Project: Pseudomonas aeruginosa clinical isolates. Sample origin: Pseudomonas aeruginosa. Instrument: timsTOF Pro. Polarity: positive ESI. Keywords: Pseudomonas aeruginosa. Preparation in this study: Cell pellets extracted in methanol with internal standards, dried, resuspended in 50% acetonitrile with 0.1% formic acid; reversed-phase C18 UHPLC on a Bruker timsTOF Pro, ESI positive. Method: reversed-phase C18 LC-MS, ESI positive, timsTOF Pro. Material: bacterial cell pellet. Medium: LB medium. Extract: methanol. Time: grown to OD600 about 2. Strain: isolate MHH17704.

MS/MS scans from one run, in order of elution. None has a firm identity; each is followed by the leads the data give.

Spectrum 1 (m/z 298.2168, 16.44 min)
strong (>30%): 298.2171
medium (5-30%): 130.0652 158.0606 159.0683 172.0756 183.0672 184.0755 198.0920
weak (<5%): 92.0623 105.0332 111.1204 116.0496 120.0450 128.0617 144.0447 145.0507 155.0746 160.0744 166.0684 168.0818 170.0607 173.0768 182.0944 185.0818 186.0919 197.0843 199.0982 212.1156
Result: Ranked ion formulas (unconfirmed): C20H28NO+ (score 0.91, explains 73%). If right, neutral C20H27NO, [M+H]+. If C20H28NO+: fragment formulas: 198.0920 C13H12NO+, 184.0755 C12H10NO+, 172.0756 C11H10NO+, 170.0607 C11H8NO+, 158.0606 C10H8NO+, 130.0652 C9H8N+, 120.0450 C7H6NO+, 105.0332 C7H5O+. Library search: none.

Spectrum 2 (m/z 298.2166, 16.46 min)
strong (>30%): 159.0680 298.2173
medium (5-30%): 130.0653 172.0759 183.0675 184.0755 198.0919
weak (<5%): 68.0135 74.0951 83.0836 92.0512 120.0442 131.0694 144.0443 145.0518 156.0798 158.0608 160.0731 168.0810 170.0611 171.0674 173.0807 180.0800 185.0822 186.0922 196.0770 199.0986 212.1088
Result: Ranked ion formulas (unconfirmed): C20H28NO+ (score 0.90, explains 74%). If right, neutral C20H27NO, [M+H]+. If C20H28NO+: fragment formulas: 198.0919 C13H12NO+, 186.0922 C12H12NO+, 184.0755 C12H10NO+, 172.0759 C11H10NO+, 168.0810 C12H10N+, 158.0608 C10H8NO+, 144.0443 C9H6NO+, 130.0653 C9H8N+, 120.0442 C7H6NO+. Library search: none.

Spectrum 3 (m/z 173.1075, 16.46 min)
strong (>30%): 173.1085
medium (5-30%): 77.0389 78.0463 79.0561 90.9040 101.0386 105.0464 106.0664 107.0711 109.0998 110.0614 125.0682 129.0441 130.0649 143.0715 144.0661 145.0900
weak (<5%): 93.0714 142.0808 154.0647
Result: Ion formula probably C11H13N2+. This scan alone may not settle the call.

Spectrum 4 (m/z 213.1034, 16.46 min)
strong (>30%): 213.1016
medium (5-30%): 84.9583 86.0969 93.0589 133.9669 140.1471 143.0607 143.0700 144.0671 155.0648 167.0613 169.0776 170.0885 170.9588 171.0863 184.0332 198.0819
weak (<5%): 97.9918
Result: Neutral losses: C2H6O to 167.0613. Low-mass fragments fit 143.0607 C9H7N2+. No formula scored well. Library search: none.

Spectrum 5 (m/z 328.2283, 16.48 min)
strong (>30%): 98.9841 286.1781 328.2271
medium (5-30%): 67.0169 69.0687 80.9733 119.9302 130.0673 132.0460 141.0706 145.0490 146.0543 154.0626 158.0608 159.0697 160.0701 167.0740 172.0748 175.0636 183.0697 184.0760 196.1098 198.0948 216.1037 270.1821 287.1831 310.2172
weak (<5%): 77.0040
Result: Ion formula C21H30NO2+; adduct and structure open. This scan alone may not settle the call.

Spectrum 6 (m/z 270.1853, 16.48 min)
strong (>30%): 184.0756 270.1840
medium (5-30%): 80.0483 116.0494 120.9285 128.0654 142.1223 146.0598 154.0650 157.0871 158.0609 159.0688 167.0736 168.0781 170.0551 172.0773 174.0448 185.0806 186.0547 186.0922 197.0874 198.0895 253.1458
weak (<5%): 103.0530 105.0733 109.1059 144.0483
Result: Ranked ion formulas (unconfirmed): C18H24NO+ (score 0.54, explains 36%). If right, neutral C18H23NO, [M+H]+. If C18H24NO+: main product ions: 186.0922 C12H12NO+, 184.0756 C12H10NO+, 158.0609 C10H8NO+, 154.0650 C11H8N+, 146.0598 C9H8NO+, 142.1223 C8H16NO+, 116.0494 C8H6N+. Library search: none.

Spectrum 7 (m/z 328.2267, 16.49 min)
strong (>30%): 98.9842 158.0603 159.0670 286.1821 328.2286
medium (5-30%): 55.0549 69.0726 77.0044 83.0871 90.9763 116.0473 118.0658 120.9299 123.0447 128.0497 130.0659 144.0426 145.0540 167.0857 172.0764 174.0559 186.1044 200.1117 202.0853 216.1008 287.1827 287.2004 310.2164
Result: Ion formula probably C21H30NO2+.

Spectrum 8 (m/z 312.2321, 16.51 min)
strong (>30%): 159.0681 [C10H9NO+•] 172.0758 [C11H10NO+] 312.2325 [C21H30NO+ (precursor)]
medium (5-30%): 116.0489 [C8H6N+] 130.0649 [C9H8N+] 160.0700 173.0798 184.0742
weak (<5%): 82.0718 92.0544 93.0615 95.0858 97.0552 105.0359 119.0880 123.1182 129.0745 144.0448 [C9H6NO+] 158.0615 162.0540 167.0595 175.0611 176.0660 183.0679 195.0623 199.0956 200.0711 237.1813
Result: Likely formula C21H29NO ([M+H]+, ion C21H30NO+). Class: Quinolines and derivatives. This scan alone may not settle the call.
Candidates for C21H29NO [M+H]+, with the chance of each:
  2-(3'-(2'-hexylcyclopropyl)propyl)-4-hydroxyquinoline, CCCCCCC1CC1CCCc1cc(=O)c2ccccc2[nH]1 (0.13)
  CCCCCCCCC=CCCc1cc(=O)c2ccccc2[nH]1 (in silico) (0.07)
  none of these (0.80)

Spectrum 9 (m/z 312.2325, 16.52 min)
strong (>30%): 159.0680 [C10H9NO+•] 172.0759 [C11H10NO+] 312.2334 [C21H30NO+ (precursor)]
medium (5-30%): 68.0132 [C3H2NO+] 115.0558 130.0664 145.0534 [C9H7NO+•] 158.0580 160.0735 173.0800 184.0736 185.0821
weak (<5%): 55.0536 [C4H7+] 79.0199 81.0696 91.0537 [C7H7+] 101.0023 121.0467 144.0450 [C9H6NO+] 154.0688 154.9948 156.0768 159.0945 169.0876 174.0850 183.0680 186.0925 [C12H12NO+] 251.1384
Result: Likely formula C21H29NO ([M+H]+, ion C21H30NO+). Class: Quinolines and derivatives. This scan alone may not settle the call.
Candidates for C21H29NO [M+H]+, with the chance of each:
  2-(3'-(2'-hexylcyclopropyl)propyl)-4-hydroxyquinoline, CCCCCCC1CC1CCCc1cc(=O)c2ccccc2[nH]1 (0.13)
  CCCCCCCCC=CCCc1cc(=O)c2ccccc2[nH]1 (in silico) (0.07)
  none of these (0.80)

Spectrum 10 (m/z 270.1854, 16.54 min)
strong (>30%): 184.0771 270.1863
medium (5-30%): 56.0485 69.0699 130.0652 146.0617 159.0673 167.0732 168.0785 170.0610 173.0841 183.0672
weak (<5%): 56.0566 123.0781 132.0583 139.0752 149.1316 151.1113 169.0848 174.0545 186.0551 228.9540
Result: Low-mass fragments fit 130.0652 C9H8N+, 69.0699 C5H9+. No formula scored well. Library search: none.

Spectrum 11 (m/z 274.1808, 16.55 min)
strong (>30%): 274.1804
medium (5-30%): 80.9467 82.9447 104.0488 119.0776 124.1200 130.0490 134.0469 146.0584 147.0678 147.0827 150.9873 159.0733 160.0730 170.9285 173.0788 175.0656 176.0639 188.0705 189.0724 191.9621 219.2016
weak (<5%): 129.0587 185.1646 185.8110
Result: Ion formula C17H24NO2+; adduct and structure open. This scan alone may not settle the call.

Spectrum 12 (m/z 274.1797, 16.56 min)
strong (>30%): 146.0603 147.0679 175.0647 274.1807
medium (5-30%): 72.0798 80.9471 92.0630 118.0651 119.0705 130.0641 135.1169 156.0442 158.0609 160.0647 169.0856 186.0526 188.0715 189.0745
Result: Likely formula C17H23NO2 ([M+H]+, ion C17H24NO2+).

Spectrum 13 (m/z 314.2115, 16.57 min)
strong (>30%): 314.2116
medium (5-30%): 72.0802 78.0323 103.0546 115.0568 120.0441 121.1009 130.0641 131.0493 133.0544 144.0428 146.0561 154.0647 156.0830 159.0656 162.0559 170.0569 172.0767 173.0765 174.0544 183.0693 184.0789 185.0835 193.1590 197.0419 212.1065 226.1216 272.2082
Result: Likely formula C20H27NO2 ([M+H]+, ion C20H28NO2+).

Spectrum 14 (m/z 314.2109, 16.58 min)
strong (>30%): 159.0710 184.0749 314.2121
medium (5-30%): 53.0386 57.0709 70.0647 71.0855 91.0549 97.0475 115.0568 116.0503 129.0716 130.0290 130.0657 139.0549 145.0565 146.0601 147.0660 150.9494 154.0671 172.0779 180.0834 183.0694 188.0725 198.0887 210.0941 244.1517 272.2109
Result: Low-mass fragments fit 139.0549 C11H7+, 130.0657 C9H8N+, 91.0549 C7H7+, 71.0855 C5H11+, 70.0647 C4H8N+, 53.0386 C4H5+. Possible markers: 130.0657 (indole methylene), 91.0549 (benzyl or tropylium), 70.0647 (proline immonium). No formula scored well. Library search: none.

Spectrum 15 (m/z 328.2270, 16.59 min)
strong (>30%): 159.0672 [C10H9NO+•] 328.2281 [C21H30NO2+ (precursor)]
medium (5-30%): 57.0697 [C4H9+] 95.0848 [C7H11+] 98.9837 120.0440 [C7H6NO+] 130.0668 144.0442 [C9H6NO+] 158.0617 160.0748 162.0548 [C9H8NO2+] 172.0760 [C11H10NO+] 173.0791 184.0724 185.0800 188.0712 [C11H10NO2+] 198.0908 [C13H12NO+] 202.0868 [C12H12NO2+] 213.1098 216.1006 230.1186 [C14H16NO2+ loss of C7H14] 310.2166 [C21H28NO+ loss of H2O]
weak (<5%): 68.0126 [C3H2NO+] 77.0075 97.1015 [C7H13+] 117.0533 200.1042 228.1376 [C15H18NO+]
Result: Likely formula C21H29NO2 ([M+H]+, ion C21H30NO2+). This scan alone may not settle the call.

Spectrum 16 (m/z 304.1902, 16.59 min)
strong (>30%): 147.0692 174.0555 [C10H8NO2+] 175.0638 [C10H9NO2+•] 188.0719 [C11H10NO2+] 286.1790 304.1895 [C18H26NO3+ (precursor)]
medium (5-30%): 55.0547 [C4H7+] 106.0279 118.0627 129.0685 130.8884 132.0447 [C8H6NO+] 132.0816 [C9H10N+] 133.0529 [C8H7NO+•] 146.0605 [C9H8NO+] 159.0710 175.0982 176.0657 178.0505 [C9H8NO3+] 183.0672 189.0742 199.0599 202.0859 [C12H12NO2+] 221.0823 230.1190 244.1306 245.1149 287.1818
Result: Ion formula probably C18H26NO3+. This scan alone may not settle the call.

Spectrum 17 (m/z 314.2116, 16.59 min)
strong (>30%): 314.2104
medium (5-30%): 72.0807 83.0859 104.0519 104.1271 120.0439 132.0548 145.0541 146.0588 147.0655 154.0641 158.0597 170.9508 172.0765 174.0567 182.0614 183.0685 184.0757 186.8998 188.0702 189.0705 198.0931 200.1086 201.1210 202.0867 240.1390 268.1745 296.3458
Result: Low-mass fragments fit 83.0859 C6H11+, 72.0807 C4H10N+. No formula scored well. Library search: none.

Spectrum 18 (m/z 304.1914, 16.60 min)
strong (>30%): 174.0554 [C10H8NO2+] 175.0634 [C10H9NO2+•] 188.0723 286.1796 [C18H24NO2+ loss of H2O] 304.1905 [C18H26NO3+ (precursor)]
medium (5-30%): 60.9847 82.0250 104.0491 [C7H6N+] 107.0274 130.0401 130.0591 132.0445 [C8H6NO+] 133.0529 [C8H7NO+•] 134.0594 [C8H8NO+] 136.0399 [C7H6NO2+] 137.1080 147.0668 157.9585 176.0659 189.0735 199.0623 200.0675 201.0771 202.0862 [C12H12NO2+] 214.0844 230.1174 [C14H16NO2+ loss of C4H10O] 252.1348 287.1847
Result: Ion formula probably C18H26NO3+. Class: Quinolines and derivatives.

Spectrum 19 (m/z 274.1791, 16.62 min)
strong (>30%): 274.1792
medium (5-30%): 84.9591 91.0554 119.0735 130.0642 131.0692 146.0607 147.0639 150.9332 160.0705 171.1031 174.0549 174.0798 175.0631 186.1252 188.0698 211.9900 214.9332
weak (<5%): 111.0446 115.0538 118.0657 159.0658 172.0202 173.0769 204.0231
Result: Ion formula C17H24NO2+; adduct and structure open. This scan alone may not settle the call.
